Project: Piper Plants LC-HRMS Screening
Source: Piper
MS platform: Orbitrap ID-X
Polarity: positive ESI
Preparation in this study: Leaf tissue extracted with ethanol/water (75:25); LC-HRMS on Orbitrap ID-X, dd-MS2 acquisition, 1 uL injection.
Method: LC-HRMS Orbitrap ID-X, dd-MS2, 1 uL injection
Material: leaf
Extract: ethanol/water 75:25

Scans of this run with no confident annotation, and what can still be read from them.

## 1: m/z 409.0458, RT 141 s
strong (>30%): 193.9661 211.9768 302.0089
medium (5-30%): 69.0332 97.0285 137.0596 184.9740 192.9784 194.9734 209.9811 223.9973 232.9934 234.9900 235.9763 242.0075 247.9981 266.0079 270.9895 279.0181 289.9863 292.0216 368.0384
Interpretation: Fragments with one fitting formula: 97.0285 C5H5O2+, 69.0332 C4H5O+.

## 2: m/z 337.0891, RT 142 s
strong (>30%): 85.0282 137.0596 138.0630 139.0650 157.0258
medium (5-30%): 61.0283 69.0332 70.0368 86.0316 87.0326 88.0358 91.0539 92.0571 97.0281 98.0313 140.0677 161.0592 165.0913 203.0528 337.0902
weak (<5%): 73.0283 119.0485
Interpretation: Ion formula C14H18NaO8+; adduct and structure open. This ion alone may not settle the call.
Peak formulas, by exact mass: 61.0283 C2H5O2+; 69.0332 C4H5O+; 73.0283 C3H5O2+; 85.0282 C4H5O2+; 91.0539 C7H7+; 97.0281 C5H5O2+; 119.0485 C8H7O+; 137.0596 C8H9O2+; 157.0258 C8H6NaO2+; 161.0592 C10H9O2+; 165.0913 C10H13O2+; 203.0528 C6H12NaO6+; 337.0902 C14H18NaO8+ (precursor)

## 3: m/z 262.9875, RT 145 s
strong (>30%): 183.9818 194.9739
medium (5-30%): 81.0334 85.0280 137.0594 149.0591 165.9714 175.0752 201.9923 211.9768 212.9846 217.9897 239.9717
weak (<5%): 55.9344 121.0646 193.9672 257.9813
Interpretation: Likely inorganic or metal-containing ion.
